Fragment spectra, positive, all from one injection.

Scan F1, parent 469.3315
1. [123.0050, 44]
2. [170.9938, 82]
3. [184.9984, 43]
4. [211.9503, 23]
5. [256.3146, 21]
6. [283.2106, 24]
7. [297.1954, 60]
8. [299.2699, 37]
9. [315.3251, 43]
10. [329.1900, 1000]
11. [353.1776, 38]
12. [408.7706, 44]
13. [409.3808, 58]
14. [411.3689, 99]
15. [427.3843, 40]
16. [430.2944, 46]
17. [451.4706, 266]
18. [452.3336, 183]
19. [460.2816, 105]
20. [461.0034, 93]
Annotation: Ion formula probably C28H46NaO4+. This scan alone may not settle the call. Some main peaks are unassigned, so the spectrum may be mixed. Elutes at 16.6 min.

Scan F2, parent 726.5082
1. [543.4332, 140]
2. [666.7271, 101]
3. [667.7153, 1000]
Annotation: Ion formula probably C38H74NNaO8P+. Some main peaks are unassigned, so the spectrum may be mixed. Elutes at 16.6 min.

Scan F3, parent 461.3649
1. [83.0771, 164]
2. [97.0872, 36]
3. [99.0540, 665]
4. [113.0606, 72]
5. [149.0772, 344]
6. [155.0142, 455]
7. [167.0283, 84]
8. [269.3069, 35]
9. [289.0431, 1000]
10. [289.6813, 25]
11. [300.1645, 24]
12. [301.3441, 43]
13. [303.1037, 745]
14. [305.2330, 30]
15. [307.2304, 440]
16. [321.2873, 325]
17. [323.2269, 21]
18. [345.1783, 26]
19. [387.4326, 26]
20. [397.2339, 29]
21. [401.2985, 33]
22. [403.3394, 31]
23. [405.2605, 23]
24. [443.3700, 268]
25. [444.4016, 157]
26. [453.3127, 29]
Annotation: Composition C29H49O4+; not identified further. This scan alone may not settle the call. Some main peaks are unassigned, so the spectrum may be mixed. Elutes at 16.6 min.

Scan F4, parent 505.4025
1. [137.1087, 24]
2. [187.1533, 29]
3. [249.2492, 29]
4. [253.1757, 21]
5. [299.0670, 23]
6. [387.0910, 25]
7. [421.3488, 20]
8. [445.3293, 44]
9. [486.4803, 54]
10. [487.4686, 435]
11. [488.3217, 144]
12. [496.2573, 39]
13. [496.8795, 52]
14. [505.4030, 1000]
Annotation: Ion formula probably C30H53N2O4+. This scan alone may not settle the call. Elutes at 16.6 min.

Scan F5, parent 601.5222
1. [91.0554, 55] C7H7+
2. [93.0704, 269] C7H9+
3. [95.0861, 539] C7H11+
4. [97.0658, 65] C6H9O+
5. [97.1016, 168] C7H13+
6. [105.0707, 64] C8H9+
7. [107.0861, 276] C8H11+
8. [109.1017, 293] C8H13+
9. [119.0869, 79] C9H11+
10. [121.1019, 276] C9H13+
11. [123.1175, 199] C9H15+
12. [131.0870, 80] C10H11+
13. [135.1176, 190] C10H15+
14. [137.1338, 73] C10H17+
15. [145.1030, 80] C11H13+
16. [149.1341, 92] C11H17+
17. [159.1186, 82] C12H15+
18. [163.1499, 63] C12H19+
19. [173.1347, 45]
20. [205.1965, 178] C15H25+
21. [239.2380, 184] C16H31O+
22. [245.2308, 46]
23. [271.2451, 83]
24. [313.2754, 1000] C19H37O3+
25. [341.3066, 107] C21H41O3+
26. [367.2878, 98]
27. [396.8119, 31]
28. [601.5223, 735] precursor
Annotation: Ion formula probably C39H69O4+. Elutes at 16.6 min.

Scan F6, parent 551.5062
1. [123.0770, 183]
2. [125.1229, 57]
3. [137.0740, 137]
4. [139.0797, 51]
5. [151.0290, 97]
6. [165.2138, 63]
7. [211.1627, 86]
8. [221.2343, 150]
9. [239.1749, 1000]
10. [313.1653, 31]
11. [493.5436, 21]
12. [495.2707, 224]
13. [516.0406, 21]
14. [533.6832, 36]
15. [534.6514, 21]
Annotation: Composition C35H67O4+; not identified further. This scan alone may not settle the call. Elutes at 16.7 min.

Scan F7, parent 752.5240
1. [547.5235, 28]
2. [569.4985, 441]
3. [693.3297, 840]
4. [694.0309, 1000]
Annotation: Composition C40H76NNaO8P+; not identified further. This scan alone may not settle the call. Some main peaks are unassigned, so the spectrum may be mixed. Elutes at 16.8 min.

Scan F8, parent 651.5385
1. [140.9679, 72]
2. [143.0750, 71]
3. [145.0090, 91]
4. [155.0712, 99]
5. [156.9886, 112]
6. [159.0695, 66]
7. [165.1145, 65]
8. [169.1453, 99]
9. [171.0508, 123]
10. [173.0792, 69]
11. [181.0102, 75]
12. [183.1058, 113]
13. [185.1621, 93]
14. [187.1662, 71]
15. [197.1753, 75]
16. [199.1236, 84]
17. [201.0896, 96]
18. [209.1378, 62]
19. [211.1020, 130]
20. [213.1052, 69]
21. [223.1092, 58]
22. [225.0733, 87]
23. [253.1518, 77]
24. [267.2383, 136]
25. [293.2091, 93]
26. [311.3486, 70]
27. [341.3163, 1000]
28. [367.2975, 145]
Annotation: Ion formula probably C43H71O4+. This scan alone may not settle the call. Some main peaks are unassigned, so the spectrum may be mixed. Elutes at 16.8 min.

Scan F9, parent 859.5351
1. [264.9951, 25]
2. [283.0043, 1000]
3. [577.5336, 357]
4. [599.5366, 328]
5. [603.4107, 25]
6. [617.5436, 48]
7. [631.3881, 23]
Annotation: Ion formula probably C43H81NaO13P+. This scan alone may not settle the call. Elutes at 16.9 min.

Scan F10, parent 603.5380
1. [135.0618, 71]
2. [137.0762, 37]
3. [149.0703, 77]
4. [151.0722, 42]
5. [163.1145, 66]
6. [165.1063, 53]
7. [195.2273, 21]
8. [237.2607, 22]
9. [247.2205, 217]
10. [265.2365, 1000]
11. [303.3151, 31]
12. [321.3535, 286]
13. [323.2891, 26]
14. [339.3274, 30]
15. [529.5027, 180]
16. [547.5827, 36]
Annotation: Ion formula probably C39H71O4+. This scan alone may not settle the call. Some main peaks are unassigned, so the spectrum may be mixed. Elutes at 16.9 min.

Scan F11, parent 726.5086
1. [146.9828, 1000] C2H5NaO4P+
2. [184.0751, 23]
3. [285.2451, 26]
4. [439.2249, 40] C21H37NaO6P+
5. [521.4598, 437] C33H61O4+
6. [543.4418, 795]
7. [667.4348, 250] C35H65NaO8P+ (loss of C3H9N)
8. [726.5065, 108] precursor
Annotation: C38H74NNaO8P+; most likely C38H74NO8P as [M+Na]+. No structure assigned. Likely class: Glycerophospholipids. Confidence 0.87. Elutes at 16.9 min.

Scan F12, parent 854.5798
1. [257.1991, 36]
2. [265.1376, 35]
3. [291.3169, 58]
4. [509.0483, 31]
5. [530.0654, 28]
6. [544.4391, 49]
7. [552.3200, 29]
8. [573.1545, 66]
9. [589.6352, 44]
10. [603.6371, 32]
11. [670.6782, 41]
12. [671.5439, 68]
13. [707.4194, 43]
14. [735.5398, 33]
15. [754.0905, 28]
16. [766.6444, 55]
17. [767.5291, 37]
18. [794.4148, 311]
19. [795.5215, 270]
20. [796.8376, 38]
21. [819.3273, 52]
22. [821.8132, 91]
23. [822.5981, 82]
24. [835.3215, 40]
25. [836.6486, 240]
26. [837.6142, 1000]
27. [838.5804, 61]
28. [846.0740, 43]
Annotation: Ion formula probably C43H85NO13P+. This scan alone may not settle the call. Elutes at 17.0 min.

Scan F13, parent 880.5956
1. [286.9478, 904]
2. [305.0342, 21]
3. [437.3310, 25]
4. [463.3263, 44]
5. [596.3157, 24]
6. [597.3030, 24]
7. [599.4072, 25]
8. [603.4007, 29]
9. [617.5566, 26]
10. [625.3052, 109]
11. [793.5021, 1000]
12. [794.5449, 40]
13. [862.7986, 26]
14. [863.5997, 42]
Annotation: Ion formula probably C45H87NO13P+. This scan alone may not settle the call. Elutes at 17.0 min.

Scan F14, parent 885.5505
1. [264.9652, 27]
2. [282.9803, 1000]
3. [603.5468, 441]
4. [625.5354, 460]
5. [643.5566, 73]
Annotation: Likely the lipid PI 36:2 (C45H83O13P, [M+Na]+). This scan alone may not settle the call. Confidence 0.72. Elutes at 17.0 min.

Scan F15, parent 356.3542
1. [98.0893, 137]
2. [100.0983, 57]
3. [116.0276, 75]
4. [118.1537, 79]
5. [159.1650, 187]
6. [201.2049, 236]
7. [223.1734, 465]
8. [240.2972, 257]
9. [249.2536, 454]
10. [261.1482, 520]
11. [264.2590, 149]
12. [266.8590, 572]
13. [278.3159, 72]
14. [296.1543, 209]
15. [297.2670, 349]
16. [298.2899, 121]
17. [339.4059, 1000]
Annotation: Composition C22H46NO2+; not identified further. Elutes at 17.0 min.

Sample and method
Source: Homo sapiens
MS platform: LTQ Orbitrap Velos
Study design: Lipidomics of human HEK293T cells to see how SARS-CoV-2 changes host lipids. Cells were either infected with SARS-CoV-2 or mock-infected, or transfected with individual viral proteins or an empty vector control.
Material: cells
Strain: HEK293T
Treatment: viral protein NSP8 plasmid
Time: 48 h
Data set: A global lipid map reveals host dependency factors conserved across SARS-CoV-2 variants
